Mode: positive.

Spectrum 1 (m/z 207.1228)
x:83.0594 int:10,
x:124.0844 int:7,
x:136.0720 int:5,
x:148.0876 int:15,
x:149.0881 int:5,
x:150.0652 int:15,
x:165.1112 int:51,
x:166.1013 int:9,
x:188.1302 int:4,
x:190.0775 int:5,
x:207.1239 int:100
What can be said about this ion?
The ion is C10H15N4O+. This scan alone may not settle the call. Retention 9.5 min.

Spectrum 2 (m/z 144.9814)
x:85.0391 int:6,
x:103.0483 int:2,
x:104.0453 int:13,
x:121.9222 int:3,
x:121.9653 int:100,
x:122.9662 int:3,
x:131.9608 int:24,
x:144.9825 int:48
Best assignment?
Tentative composition C2H7ClO3P+. This scan alone may not settle the call. Much of the strong signal is not assigned to this ion. Retention 9.5 min.

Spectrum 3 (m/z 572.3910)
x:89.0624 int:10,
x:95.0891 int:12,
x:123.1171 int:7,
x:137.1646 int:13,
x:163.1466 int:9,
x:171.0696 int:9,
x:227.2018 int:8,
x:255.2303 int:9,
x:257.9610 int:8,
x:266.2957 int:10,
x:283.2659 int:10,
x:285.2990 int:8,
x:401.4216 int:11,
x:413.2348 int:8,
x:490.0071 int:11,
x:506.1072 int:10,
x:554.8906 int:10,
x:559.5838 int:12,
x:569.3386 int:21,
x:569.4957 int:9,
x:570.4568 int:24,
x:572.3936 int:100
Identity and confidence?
Low-mass fragments fit 123.1171 C9H15+. No formula scored well. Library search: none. Retention 9.6 min.

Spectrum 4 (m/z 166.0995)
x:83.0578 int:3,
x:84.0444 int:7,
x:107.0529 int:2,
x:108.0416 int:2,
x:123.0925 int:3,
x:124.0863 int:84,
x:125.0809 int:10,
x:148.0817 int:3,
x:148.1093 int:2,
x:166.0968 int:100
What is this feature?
No formula scored well. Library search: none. Retention 9.6 min.

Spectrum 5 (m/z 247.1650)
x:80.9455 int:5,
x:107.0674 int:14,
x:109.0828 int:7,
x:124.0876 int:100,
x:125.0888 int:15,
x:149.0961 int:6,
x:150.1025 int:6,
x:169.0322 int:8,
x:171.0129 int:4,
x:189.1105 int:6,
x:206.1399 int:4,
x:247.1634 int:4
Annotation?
The ion is C12H19N6+. This scan alone may not settle the call. Confidence 0.91. Retention 9.7 min.
Annotated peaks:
- 124.0876 = C6H10N3+
- 150.1025 = C8H12N3+
- 206.1399 = C10H16N5+
- 247.1634 = C12H19N6+ precursor

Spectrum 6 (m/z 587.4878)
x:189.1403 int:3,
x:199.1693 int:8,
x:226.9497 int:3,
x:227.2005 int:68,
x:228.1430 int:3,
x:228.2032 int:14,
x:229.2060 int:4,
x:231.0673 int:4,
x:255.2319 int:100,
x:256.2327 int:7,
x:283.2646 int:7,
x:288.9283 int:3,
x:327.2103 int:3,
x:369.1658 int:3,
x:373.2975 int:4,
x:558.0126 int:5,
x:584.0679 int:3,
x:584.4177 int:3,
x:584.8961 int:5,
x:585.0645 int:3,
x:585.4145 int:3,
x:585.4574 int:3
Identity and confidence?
Tentative composition C34H67O7+. This scan alone may not settle the call. Confidence 0.81. Retention 9.7 min.
Annotated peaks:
- 199.1693 = C12H23O2+
- 227.2005 = C14H27O2+
- 255.2319 = C16H31O2+

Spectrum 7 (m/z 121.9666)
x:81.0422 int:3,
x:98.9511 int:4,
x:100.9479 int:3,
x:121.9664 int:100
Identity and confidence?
Likely inorganic or metal-containing ion. This scan alone may not settle the call. Confidence 0.54. Retention 9.7 min.

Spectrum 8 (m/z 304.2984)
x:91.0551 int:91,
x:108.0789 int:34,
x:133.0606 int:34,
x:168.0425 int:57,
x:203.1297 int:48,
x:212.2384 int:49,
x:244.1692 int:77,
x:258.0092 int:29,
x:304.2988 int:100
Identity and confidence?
Tentative composition C21H38N+. This scan alone may not settle the call. Retention 9.8 min.

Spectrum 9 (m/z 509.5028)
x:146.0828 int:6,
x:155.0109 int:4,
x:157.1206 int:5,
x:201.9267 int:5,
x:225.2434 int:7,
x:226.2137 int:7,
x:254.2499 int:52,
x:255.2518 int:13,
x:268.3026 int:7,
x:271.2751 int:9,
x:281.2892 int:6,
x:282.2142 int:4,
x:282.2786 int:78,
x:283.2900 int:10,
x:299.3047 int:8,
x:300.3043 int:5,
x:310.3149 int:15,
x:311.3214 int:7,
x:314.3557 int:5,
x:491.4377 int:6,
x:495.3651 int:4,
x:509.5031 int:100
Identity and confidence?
Tentative composition C32H65N2O2+. This scan alone may not settle the call. Retention 9.8 min.

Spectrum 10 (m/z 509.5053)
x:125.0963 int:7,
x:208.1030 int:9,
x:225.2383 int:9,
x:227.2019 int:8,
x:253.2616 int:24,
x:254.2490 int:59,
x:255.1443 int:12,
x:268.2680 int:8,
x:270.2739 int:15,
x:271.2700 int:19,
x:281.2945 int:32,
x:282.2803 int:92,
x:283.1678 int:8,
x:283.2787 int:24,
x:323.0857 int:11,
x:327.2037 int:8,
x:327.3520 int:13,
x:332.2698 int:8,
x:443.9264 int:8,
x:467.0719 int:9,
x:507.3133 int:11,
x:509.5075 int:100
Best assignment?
Low-mass fragments fit 125.0963 C8H13O+. Candidate ion formulas, none certain: C32H65N2O2+ (28% of fragment height). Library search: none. Retention 9.8 min.

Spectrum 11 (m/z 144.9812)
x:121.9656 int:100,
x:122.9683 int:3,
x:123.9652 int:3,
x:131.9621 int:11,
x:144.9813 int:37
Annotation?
Likely inorganic or metal-containing ion. Confidence 0.80. Retention 9.9 min.

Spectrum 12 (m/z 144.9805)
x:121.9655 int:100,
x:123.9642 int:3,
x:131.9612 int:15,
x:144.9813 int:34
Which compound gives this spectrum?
Likely inorganic or metal-containing ion. Confidence 0.80. Retention 10.0 min.

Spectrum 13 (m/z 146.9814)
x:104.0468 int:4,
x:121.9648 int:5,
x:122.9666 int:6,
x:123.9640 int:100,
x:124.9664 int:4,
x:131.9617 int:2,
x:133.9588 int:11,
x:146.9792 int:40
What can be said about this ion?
Likely inorganic or metal-containing ion. Confidence 0.80. Retention 10.0 min.

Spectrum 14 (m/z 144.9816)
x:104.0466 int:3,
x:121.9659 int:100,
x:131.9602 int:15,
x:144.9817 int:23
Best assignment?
Likely inorganic or metal-containing ion. Confidence 0.80. Retention 10.0 min.

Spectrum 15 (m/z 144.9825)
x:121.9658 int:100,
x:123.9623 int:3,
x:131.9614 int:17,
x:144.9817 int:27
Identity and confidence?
Likely inorganic or metal-containing ion. Confidence 0.80. Retention 10.0 min.

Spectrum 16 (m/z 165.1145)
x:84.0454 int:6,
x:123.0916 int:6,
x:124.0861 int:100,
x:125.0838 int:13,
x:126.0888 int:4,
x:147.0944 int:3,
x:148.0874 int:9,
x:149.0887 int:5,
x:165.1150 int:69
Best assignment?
Candidate ion formulas, none certain: C8H13N4+ (63% of fragment height). If C8H13N4+: fragment formulas: 148.0874 C8H10N3+, 124.0861 C6H10N3+, 123.0916 C7H11N2+. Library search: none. Retention 10.1 min.

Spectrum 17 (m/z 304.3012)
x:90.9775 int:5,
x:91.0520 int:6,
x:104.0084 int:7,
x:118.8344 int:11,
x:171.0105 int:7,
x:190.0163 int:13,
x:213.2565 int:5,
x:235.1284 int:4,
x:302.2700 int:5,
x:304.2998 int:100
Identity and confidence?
Tentative composition C21H38N+. This scan alone may not settle the call. Retention 10.1 min.

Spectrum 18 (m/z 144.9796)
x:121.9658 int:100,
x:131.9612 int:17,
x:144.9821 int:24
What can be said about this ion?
Likely inorganic or metal-containing ion. This scan alone may not settle the call. Confidence 0.60. Retention 10.2 min.

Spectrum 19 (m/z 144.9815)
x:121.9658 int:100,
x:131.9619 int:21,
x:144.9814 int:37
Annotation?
Likely inorganic or metal-containing ion. Confidence 0.80. Retention 10.2 min.

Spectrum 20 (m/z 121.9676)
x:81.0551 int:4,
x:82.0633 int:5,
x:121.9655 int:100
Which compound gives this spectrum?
Likely inorganic or metal-containing ion. This scan alone may not settle the call. Confidence 0.69. Retention 10.2 min.

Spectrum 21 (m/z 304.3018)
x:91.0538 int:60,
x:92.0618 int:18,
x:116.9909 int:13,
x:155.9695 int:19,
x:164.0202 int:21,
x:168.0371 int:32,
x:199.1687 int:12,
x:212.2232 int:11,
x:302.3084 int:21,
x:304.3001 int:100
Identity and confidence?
Tentative composition C21H38N+. This scan alone may not settle the call. Retention 10.2 min.

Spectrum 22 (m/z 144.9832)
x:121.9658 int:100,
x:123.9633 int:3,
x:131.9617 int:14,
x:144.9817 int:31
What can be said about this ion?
Tentative composition C5H2N2NaS+. The call may need more than this one scan. Much of the strong signal is not assigned to this ion. Retention 10.2 min.

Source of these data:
Organism: Homo sapiens
Mass spectrometer: maXis
Study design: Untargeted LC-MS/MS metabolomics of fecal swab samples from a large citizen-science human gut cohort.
Material: feces
Extract: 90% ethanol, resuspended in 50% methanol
Dataset: AmericanGut3K dataset
Tags: Fecal
